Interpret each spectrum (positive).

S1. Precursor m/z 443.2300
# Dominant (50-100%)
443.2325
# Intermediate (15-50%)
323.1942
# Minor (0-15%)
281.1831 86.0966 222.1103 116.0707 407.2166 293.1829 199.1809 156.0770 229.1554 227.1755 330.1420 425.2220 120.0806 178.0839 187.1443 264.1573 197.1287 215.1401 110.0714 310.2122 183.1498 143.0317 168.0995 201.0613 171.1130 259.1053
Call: Low-mass fragments fit 120.0806 C8H10N+, 116.0707 C5H10NO2+, 86.0966 C5H12N+. Commonly read as 86.0966 (leucine or isoleucine immonium), though other structures fit. Retention time: 2.5 min.

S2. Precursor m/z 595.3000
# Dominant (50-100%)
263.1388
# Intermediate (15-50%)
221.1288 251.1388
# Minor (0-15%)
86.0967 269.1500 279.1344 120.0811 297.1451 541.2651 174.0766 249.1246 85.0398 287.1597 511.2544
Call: Low-mass fragments fit 120.0811 C8H10N+, 86.0967 C5H12N+. Retention time: 2.7 min.

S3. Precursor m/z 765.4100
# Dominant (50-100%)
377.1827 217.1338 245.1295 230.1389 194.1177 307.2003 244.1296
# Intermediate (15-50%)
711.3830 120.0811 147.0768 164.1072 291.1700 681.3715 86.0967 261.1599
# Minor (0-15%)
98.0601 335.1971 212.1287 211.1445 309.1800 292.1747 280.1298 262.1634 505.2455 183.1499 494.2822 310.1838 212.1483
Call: Ion formula probably C33H58N8NaO11+. This ion alone may not settle the call. (p = 0.55). Retention time: 2.6 min.
Annotated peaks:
- 86.0967 C5H12N+
- 98.0601 C5H8NO+
- 120.0811 C8H10N+
- 147.0768 C5H11N2O3+
- 164.1072 C10H14NO+
- 183.1499 C10H19N2O+
- 194.1177 C11H16NO2+
- 212.1287 C11H18NO3+
- 212.1483 C7H19N5NaO+
- 217.1338 C13H17N2O+

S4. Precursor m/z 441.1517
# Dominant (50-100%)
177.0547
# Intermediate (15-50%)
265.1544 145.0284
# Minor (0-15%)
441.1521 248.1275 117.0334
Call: [M+Na]+ of C22H26O8; best candidate, uncertain: syringaresinol, COc1cc(C2OCC3C(c4cc(OC)c(O)c(OC)c4)OCC23)cc(OC)c1O. This ion alone may not settle the call. (p = 0.61). Retention time: 3.3 min.
Annotated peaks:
- 145.0284 C9H5O2+
- 177.0547 C10H9O3+
- 265.1544 C17H22NaO+
- 441.1521 C22H26NaO8+ (precursor)

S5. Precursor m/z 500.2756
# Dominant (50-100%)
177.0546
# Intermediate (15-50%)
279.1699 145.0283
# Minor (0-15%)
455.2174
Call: Ion formula probably C27H38N3O6+. (p = 0.66). Retention time: 3.3 min.
Annotated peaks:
- 145.0283 C9H5O2+
- 177.0546 C10H9O3+
- 279.1699 C15H23N2O3+
- 455.2174 C25H31N2O6+ loss of C2H7N

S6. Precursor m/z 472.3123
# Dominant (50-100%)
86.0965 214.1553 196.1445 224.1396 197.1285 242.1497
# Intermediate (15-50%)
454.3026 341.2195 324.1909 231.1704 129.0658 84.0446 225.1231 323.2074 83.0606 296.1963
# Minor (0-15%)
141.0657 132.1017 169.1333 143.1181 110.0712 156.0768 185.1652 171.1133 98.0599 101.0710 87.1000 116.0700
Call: Ion C22H42N5O6+, likely [M+H]+ of C22H41N5O6; structure open. (p = 0.86). Retention time: 2.6 min.
Annotated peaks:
- 83.0606 C4H7N2+
- 84.0446 C4H6NO+
- 86.0965 C5H12N+
- 98.0599 C5H8NO+
- 101.0710 C4H9N2O+
- 110.0712 C5H8N3+
- 116.0700 C5H10NO2+
- 129.0658 C5H9N2O2+
- 132.1017 C6H14NO2+
- 141.0657 C6H9N2O2+
- 143.1181 C7H15N2O+
- 156.0768 C6H10N3O2+
- 169.1333 C9H17N2O+
- 171.1133 C8H15N2O2+
- 185.1652 C10H21N2O+
- 196.1445 C10H18N3O+
- 197.1285 C10H17N2O2+
- 214.1553 C10H20N3O2+
- 224.1396 C11H18N3O2+
- 225.1231 C11H17N2O3+
- 231.1704 C11H23N2O3+
- 242.1497 C11H20N3O3+
- 296.1963 C15H26N3O3+
- 323.2074 C16H27N4O3+
- 324.1909 C16H26N3O4+
- 341.2195 C16H29N4O4+
- 454.3026 C22H40N5O5+ loss of H2O

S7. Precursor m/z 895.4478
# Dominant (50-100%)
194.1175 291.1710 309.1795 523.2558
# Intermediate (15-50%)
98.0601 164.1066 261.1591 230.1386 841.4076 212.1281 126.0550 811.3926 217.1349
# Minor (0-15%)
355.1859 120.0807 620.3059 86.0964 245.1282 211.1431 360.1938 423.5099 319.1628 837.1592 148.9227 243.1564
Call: Low-mass fragments fit 120.0807 C8H10N+, 86.0964 C5H12N+. Retention time: 2.8 min.

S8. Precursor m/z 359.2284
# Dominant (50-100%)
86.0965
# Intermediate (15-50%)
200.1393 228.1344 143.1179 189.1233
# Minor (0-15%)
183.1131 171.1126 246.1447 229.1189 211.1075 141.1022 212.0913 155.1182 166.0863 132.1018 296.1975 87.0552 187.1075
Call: Tentatively Leu-Asn-Ile, CCC(C)C(NC(=O)C(CC(N)=O)NC(=O)C(N)CC(C)C)C(=O)O or a related isomer (C16H30N4O5, [M+H]+). (p = 0.52). Retention time: 2.2 min.
Annotated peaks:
- 86.0965 C5H12N+
- 141.1022 C7H13N2O+
- 143.1179 C7H15N2O+
- 155.1182 C8H15N2O+
- 171.1126 C8H15N2O2+
- 183.1131 C9H15N2O2+
- 189.1233 C8H17N2O3+
- 200.1393 C9H18N3O2+
- 211.1075 C10H15N2O3+
- 212.0913 C10H14NO4+
- 228.1344 C10H18N3O3+
- 229.1189 C10H17N2O4+
- 246.1447 C10H20N3O4+
Ranked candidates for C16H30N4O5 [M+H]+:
- Leu-Asn-Ile, CCC(C)C(NC(=O)C(CC(N)=O)NC(=O)C(N)CC(C)C)C(=O)O (17%)
- Ile-Asn-Ile, CCC(C)C(N)C(=O)NC(CC(N)=O)C(=O)NC(C(=O)O)C(C)CC (12%)
- Ile-Asn-Leu, CCC(C)C(N)C(=O)NC(CC(N)=O)C(=O)NC(CC(C)C)C(=O)O (7%)
- Leu-Asn-Leu, CC(C)CC(N)C(=O)NC(CC(N)=O)C(=O)NC(CC(C)C)C(=O)O (6%)
- other (58%)

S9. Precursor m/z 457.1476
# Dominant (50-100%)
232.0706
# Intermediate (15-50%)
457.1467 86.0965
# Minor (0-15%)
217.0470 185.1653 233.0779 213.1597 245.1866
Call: Low-mass fragments fit 86.0965 C5H12N+. Commonly read as 86.0965 (leucine or isoleucine immonium), though other structures fit. Candidate ion formulas, none certain: C19H25N2O11+ 0.11. Retention time: 3.0 min.

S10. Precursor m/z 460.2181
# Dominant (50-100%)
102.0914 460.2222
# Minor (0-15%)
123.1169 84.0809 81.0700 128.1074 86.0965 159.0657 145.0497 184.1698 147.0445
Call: Tentatively Dicoumaroyl Spermidine, O=C(C=Cc1ccc(O)cc1)NCCCCNCCCNC(=O)C=Cc1ccc(O)cc1 or a related isomer (C25H31N3O4, [M+Na]+). This ion alone may not settle the call. (p = 0.56). Retention time: 2.5 min.
Annotated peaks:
- 81.0700 C6H9+
- 84.0809 C5H10N+
- 86.0965 C5H12N+
- 102.0914 C5H12NO+
- 123.1169 C9H15+
- 128.1074 C7H14NO+
- 159.0657 C7H11O4+
- 460.2222 C25H31N3NaO4+ (precursor)

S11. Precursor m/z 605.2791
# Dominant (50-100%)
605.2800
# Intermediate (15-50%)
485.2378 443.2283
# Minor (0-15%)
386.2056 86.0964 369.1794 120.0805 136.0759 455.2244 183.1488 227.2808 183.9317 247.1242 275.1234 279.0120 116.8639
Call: Losses from the precursor: C6H10O5 to 443.2283. Low-mass fragments fit 120.0805 C8H10N+, 86.0964 C5H12N+. Retention time: 2.9 min.

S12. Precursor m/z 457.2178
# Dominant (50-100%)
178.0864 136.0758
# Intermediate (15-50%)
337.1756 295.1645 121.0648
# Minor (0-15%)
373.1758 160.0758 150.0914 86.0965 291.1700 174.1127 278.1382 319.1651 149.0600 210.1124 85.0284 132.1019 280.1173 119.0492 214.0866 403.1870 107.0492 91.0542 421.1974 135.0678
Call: Ion C21H33N2O9+, likely [M+H]+ of C21H32N2O9; structure open. (p = 0.79). Retention time: 2.3 min.
Annotated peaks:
- 86.0965 C5H12N+
- 121.0648 C8H9O+
- 136.0758 C8H10NO+
- 150.0914 C9H12NO+
- 160.0758 C10H10NO+
- 174.1127 C8H16NO3+
- 178.0864 C10H12NO2+
- 278.1382 C15H20NO4+
- 291.1700 C16H23N2O3+
- 295.1645 C15H23N2O4+
- 319.1651 C17H23N2O4+
- 337.1756 C17H25N2O5+
- 373.1758 C20H25N2O5+ loss of CH8O4

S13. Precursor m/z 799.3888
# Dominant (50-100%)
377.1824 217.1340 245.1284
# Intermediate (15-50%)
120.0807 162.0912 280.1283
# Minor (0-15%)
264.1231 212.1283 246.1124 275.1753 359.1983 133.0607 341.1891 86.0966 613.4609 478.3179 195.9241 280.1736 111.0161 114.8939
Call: Low-mass fragments fit 120.0807 C8H10N+, 86.0966 C5H12N+. Commonly read as 120.0807 (phenylalanine immonium), though other structures fit. Retention time: 3.3 min.

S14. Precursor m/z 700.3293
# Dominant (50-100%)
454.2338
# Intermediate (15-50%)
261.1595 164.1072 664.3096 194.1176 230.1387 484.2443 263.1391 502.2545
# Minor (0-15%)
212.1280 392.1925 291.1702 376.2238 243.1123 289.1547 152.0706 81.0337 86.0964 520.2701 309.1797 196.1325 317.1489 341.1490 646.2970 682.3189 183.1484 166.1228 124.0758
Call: Losses from the precursor: 2 H2O to 664.3096. Low-mass fragments fit 86.0964 C5H12N+. Retention time: 2.4 min.

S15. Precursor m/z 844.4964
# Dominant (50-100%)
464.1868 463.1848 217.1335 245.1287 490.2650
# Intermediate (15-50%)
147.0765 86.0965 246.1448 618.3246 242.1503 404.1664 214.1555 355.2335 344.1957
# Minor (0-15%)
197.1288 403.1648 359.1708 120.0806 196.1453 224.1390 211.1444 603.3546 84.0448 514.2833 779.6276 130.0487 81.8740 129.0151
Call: Ion C41H66N9O10+, likely [M+H]+ of C41H65N9O10; structure open. (p = 0.88). Retention time: 3.1 min.
Annotated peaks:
- 84.0448 C4H6NO+
- 86.0965 C5H12N+
- 120.0806 C8H10N+
- 147.0765 C5H11N2O3+
- 196.1453 C10H18N3O+
- 197.1288 C10H17N2O2+
- 211.1444 C11H19N2O2+
- 214.1555 C10H20N3O2+
- 217.1335 C13H17N2O+
- 224.1390 C11H18N3O2+
- 242.1503 C11H20N3O3+
- 245.1287 C14H17N2O2+

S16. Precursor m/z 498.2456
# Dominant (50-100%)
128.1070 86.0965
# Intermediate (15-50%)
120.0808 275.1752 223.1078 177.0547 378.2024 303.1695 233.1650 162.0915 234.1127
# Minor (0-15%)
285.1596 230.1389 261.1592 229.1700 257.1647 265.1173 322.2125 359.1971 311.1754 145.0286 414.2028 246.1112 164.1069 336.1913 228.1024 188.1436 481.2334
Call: Ion formula probably C23H36N3O9+. (p = 0.56). Retention time: 2.6 min.
Annotated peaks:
- 86.0965 C5H12N+
- 120.0808 C8H10N+
- 128.1070 C7H14NO+
- 145.0286 C9H5O2+
- 162.0915 C10H12NO+
- 164.1069 C10H14NO+
- 177.0547 C10H9O3+
- 223.1078 C11H15N2O3+
- 229.1700 C15H21N2+
- 230.1389 C11H20NO4+
- 233.1650 C14H21N2O+
- 234.1127 C13H16NO3+
- 246.1112 C14H16NO3+
- 257.1647 C16H21N2O+
- 261.1592 C15H21N2O2+
- 265.1173 C13H17N2O4+
- 275.1752 C16H23N2O2+
- 285.1596 C17H21N2O2+
- 303.1695 C17H23N2O3+
- 322.2125 C17H28N3O3+
- 336.1913 C17H26N3O4+
- 359.1971 C20H27N2O4+
- 378.2024 C19H28N3O5+
- 414.2028 C22H28N3O5+ loss of CH8O4

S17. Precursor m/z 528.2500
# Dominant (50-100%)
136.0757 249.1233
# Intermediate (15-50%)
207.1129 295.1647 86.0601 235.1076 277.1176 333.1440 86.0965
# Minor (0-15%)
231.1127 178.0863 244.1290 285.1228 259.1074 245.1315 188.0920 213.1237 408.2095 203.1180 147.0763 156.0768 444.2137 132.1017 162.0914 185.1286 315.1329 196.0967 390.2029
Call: Ion formula probably C29H35N3NaO5+. This ion alone may not settle the call. (p = 0.54). Retention time: 2.2 min.
Annotated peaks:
- 86.0601 C4H8NO+
- 86.0965 C5H12N+
- 132.1017 C6H14NO2+
- 136.0757 C8H10NO+
- 147.0763 C5H11N2O3+
- 156.0768 C6H10N3O2+
- 162.0914 C10H12NO+
- 178.0863 C10H12NO2+
- 185.1286 C9H17N2O2+
- 188.0920 C8H14NO4+
- 203.1180 C12H15N2O+
- 231.1127 C13H15N2O2+
- 235.1076 C12H15N2O3+
- 259.1074 C14H15N2O3+
- 408.2095 C27H26N3O+

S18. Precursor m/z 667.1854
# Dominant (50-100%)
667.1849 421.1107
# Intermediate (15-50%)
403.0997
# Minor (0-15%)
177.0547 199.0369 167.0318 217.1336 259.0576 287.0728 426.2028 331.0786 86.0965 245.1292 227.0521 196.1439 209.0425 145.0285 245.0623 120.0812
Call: Tentatively COc1cc(C=CC(=O)OC2C(O)C(CO)OC2(COC(C)=O)OC2OC(COC(C)=O)C(O)C(O)C2OC(C)=O)ccc1O or a related isomer (C28H36O17, [M+Na]+). Class: Carboxylic acids and derivatives. (p = 0.52). Retention time: 2.8 min.
Annotated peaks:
- 167.0318 C6H8NaO4+
- 177.0547 C10H9O3+
- 199.0369 C10H8NaO3+
- 259.0576 C12H12NaO5+
- 287.0728 C10H16NaO8+
- 331.0786 C15H16NaO7+
- 667.1849 C28H36NaO17+ (precursor)

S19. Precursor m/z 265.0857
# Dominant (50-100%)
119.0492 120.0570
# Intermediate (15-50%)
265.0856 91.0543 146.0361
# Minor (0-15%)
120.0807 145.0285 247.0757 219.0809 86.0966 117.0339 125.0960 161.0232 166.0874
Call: Candidate ion formulas, none certain: C17H13O3+ 0.85; C9H17N2O5S+ 0.09. Under C17H13O3+: peaks explained: 247.0757 C17H11O2+, 219.0809 C16H11O+, 145.0285 C9H5O2+, 119.0492 C8H7O+, 91.0543 C7H7+. Retention time: 2.2 min.

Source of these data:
Source: Zea mays, Bacillus subtilis
Instrument: Q-Exactive
Preparation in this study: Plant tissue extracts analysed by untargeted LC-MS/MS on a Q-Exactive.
This injection: time: time point T1; material: seed
Data set: Corn Time Laps II
Keywords: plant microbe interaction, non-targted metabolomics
